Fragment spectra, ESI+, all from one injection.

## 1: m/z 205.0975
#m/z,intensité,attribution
84.0815,0.02,C5H10N+
90.9483,0.01,
94.0293,0.15,C5H4NO+
105.9353,0.03,
110.0604,0.03,C6H8NO+ (C5H5NO lost)
113.9641,0.02,
120.0811,0.03,C8H10N+ (C3H3NO2 lost)
123.9457,0.02,
128.9510,0.05,
134.0965,0.01,C9H12N+ (C2HNO2 lost)
135.9456,0.02,
146.9614,0.03,
149.0348,0.02,C7H5N2O2+ (C4H8 lost)
153.9560,0.01,
163.0503,0.07,C8H7N2O2+ (C3H6 lost)
163.9404,0.10,
177.1027,0.02,C10H13N2O+ (CO lost)
181.9510,0.06,
186.9567,0.02,
188.0706,0.02,C11H10NO2+ (NH3 lost)
190.0738,0.04,C10H10N2O2+•
205.0974,1.00,C11H13N2O2+ precursor
Result: Tentative composition C11H13N2O2+. Confidence 0.74. tR 5.0 min.

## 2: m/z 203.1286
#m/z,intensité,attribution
79.0549,0.07,C6H7+
81.0706,0.05,C6H9+
83.0862,0.18,C6H11+
88.9690,0.03,
93.0704,0.07,C7H9+
97.1017,0.74,C7H13+
107.0860,0.29,C8H11+ (C2H8O4 lost)
110.0605,0.12,
111.0808,0.02,
125.0964,1.00,C8H13O+ (C2H6O3 lost)
128.9510,0.09,
129.9531,0.07,
135.0806,0.21,C9H11O+ (CH8O3 lost)
146.9615,0.05,
147.9633,0.05,
153.0912,0.15,C9H13O2+ (CH6O2 lost)
157.1225,0.07,C9H17O2+ (CH2O2 lost)
159.9638,0.03,
171.1016,0.04,
189.1123,0.03,
203.1280,0.32,C10H19O4+ precursor
Result: Tentatively COC(=O)CCCCCCCC(=O)O (C10H18O4, [M+H]+). Confidence 0.64. tR 5.1 min.
Chance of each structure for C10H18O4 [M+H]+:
- COC(=O)CCCCCCCC(=O)O 0.64
- Sebacic acid, O=C(O)CCCCCCCCC(=O)O 0.09
- not listed 0.27

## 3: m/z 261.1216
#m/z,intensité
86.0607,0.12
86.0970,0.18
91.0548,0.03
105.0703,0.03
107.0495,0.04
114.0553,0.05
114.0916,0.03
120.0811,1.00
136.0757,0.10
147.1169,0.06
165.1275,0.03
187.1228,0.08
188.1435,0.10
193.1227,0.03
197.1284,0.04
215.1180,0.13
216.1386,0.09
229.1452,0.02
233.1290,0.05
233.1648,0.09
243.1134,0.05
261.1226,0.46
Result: Low-mass fragments fit 147.1169 C11H15+, 136.0757 C8H10NO+, 120.0811 C8H10N+, 114.0553 C5H8NO2+, 86.0970 C5H12N+, 86.0607 C4H8NO+. Often a marker: 120.0811 (phenylalanine immonium), 86.0970 (leucine or isoleucine immonium); isomers are possible. tR 5.2 min.

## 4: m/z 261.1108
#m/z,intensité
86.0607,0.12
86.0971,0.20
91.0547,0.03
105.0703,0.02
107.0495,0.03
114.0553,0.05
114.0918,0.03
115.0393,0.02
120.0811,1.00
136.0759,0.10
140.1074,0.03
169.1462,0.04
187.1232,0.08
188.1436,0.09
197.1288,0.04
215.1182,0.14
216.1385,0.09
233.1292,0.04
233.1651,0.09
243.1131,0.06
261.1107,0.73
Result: Low-mass fragments fit 136.0759 C8H10NO+, 120.0811 C8H10N+, 86.0971 C5H12N+, 86.0607 C4H8NO+. Often a marker: 120.0811 (phenylalanine immonium), 86.0971 (leucine or isoleucine immonium); isomers are possible. tR 5.2 min.

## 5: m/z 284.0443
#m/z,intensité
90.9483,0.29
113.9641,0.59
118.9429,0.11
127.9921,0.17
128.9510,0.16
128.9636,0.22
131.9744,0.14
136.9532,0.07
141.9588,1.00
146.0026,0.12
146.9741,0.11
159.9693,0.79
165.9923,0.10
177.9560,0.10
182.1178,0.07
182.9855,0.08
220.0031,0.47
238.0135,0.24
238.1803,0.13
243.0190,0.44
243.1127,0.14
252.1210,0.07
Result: Likely inorganic or metal-containing ion. Confidence 0.80. tR 5.2 min.

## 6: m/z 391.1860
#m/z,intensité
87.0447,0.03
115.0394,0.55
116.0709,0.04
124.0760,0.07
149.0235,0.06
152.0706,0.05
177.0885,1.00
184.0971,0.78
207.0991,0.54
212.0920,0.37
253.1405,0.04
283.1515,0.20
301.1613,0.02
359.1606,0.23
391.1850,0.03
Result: Mass differences fit CH4O to 359.1606. Low-mass fragments fit 152.0706 C8H10NO2+, 124.0760 C7H10NO+, 115.0394 C5H7O3+. tR 4.9 min.

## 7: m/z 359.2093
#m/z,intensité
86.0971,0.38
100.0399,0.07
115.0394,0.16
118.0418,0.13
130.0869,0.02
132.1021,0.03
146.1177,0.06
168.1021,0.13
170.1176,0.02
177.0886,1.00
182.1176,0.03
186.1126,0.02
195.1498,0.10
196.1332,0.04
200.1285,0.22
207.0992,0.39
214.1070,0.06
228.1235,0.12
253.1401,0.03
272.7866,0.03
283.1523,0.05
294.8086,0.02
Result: Low-mass fragments fit 146.1177 C7H16NO2+, 115.0394 C5H7O3+, 100.0399 C4H6NO2+, 86.0971 C5H12N+. Often a marker: 86.0971 (leucine or isoleucine immonium); isomers are possible. tR 5.0 min.

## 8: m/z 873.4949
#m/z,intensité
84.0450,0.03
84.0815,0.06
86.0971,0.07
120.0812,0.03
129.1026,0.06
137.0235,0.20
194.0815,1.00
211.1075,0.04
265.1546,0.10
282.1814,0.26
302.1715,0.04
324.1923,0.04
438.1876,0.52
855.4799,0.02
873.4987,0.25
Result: Low-mass fragments fit 129.1026 C6H13N2O+, 86.0971 C5H12N+, 84.0815 C5H10N+. tR 4.7 min.

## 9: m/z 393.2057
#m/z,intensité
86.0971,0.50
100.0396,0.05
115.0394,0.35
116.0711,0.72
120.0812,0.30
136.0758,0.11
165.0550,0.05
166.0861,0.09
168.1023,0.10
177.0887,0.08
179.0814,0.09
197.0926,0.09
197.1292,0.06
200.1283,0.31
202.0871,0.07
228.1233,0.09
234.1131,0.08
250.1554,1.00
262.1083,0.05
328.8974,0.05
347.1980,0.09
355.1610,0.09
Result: Low-mass fragments fit 136.0758 C8H10NO+, 120.0812 C8H10N+, 116.0711 C5H10NO2+, 115.0394 C5H7O3+, 86.0971 C5H12N+. Often a marker: 120.0812 (phenylalanine immonium), 86.0971 (leucine or isoleucine immonium); isomers are possible. tR 5.2 min.

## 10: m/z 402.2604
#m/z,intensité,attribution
86.0971,0.07,C5H12N+
115.0394,0.41,C5H7O3+
124.0758,0.04,C7H10NO+
140.1071,0.02,
152.0706,0.04,
180.0659,0.02,
184.0972,1.00,C9H14NO3+
186.0917,0.06,C12H12NO+
188.1076,0.03,
212.0918,0.92,C10H14NO4+
213.1105,0.12,C9H15N3O3+•
225.1239,0.02,
243.1123,0.02,
243.1712,0.03,
259.1151,0.02,
297.1804,0.03,
325.1762,0.55,C16H25N2O5+ (C3H11NO lost)
356.1682,0.05,
357.2027,0.15,C17H29N2O6+ (C2H7N lost)
370.1387,0.04,
Result: Tentative composition C19H36N3O6+. Confidence 0.74. tR 4.7 min.

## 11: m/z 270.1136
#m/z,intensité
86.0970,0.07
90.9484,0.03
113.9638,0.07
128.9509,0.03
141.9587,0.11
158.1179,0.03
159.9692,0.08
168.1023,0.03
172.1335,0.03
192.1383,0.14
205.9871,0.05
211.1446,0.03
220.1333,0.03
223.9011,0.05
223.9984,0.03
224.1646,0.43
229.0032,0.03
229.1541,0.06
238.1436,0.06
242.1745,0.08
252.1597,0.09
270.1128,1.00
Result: Low-mass fragments fit 86.0970 C5H12N+. Often a marker: 86.0970 (leucine or isoleucine immonium); isomers are possible. tR 4.8 min.

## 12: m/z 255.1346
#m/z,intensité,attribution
84.0450,0.04,
84.0814,0.04,C5H10N+
86.0606,0.04,C4H8NO+
86.0970,0.03,
94.0657,0.04,
95.0497,0.03,
101.0602,0.05,C5H9O2+
110.0604,0.06,C6H8NO+
112.0397,0.13,C5H6NO2+
130.0501,0.44,C5H8NO3+
138.0550,0.06,C7H8NO2+
152.1071,0.08,C9H14NO+
153.0659,0.18,C7H9N2O2+
167.0816,0.02,
167.1180,0.04,C9H15N2O+ (C3H4O3 lost)
179.1181,0.02,
180.1021,0.07,C10H14NO2+ (C2H5NO2 lost)
181.0609,0.11,C8H9N2O3+ (C4H10O lost)
195.1130,1.00,C10H15N2O2+ (C2H4O2 lost)
214.1634,0.06,
223.1079,0.74,C11H15N2O3+ (CH4O lost)
Result: Tentative composition C12H19N2O4+. Confidence 0.51. tR 5.0 min.

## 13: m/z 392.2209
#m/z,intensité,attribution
86.0971,1.00,C5H12N+
100.0401,0.07,C4H6NO2+
120.0811,0.51,C8H10N+
138.0553,0.10,C7H8NO2+
146.1179,0.02,
149.0235,0.03,
163.0755,0.03,
168.1025,0.03,
180.1021,0.29,C10H14NO2+
185.1287,0.11,C9H17N2O2+
202.0864,0.04,
213.1235,0.14,C10H17N2O3+
276.1595,0.02,
293.1862,0.03,
375.1907,0.07,C20H27N2O5+ (NH3 lost)
392.2189,0.12,C20H30N3O5+ precursor
Result: Likely formula C20H29N3O5 ([M+H]+, ion C20H30N3O5+). Confidence 0.75. tR 4.8 min.

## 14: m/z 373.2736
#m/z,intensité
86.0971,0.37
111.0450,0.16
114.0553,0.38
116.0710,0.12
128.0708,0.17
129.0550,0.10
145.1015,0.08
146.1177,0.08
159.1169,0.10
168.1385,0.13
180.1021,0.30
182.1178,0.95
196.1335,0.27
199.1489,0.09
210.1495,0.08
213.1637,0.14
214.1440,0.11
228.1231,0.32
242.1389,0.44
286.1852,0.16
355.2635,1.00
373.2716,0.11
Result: Mass differences fit H2O to 355.2635. Low-mass fragments fit 168.1385 C10H18NO+, 159.1169 C12H15+, 146.1177 C7H16NO2+, 145.1015 C11H13+, 129.0550 C6H9O3+, 128.0708 C6H10NO2+, 116.0710 C5H10NO2+, 114.0553 C5H8NO2+, 86.0971 C5H12N+. Often a marker: 86.0971 (leucine or isoleucine immonium); isomers are possible. tR 5.2 min.

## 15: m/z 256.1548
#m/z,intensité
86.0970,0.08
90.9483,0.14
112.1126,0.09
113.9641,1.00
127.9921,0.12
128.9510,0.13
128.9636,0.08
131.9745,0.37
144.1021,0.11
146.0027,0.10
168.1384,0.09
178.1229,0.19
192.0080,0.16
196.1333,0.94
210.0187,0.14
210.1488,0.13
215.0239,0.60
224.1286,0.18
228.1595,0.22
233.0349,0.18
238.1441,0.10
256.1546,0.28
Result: Tentative composition C13H22NO4+. Some main peaks are unassigned, so the spectrum may be mixed. tR 5.1 min.

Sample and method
Organism: Alteromonas
Mass spectrometer: Q Exactive
Sample: medium: iron-supplemented medium; extract: PPL SPE, acidified to pH 2; method: native ESI with post-column iron addition; genotype: wild type
Project: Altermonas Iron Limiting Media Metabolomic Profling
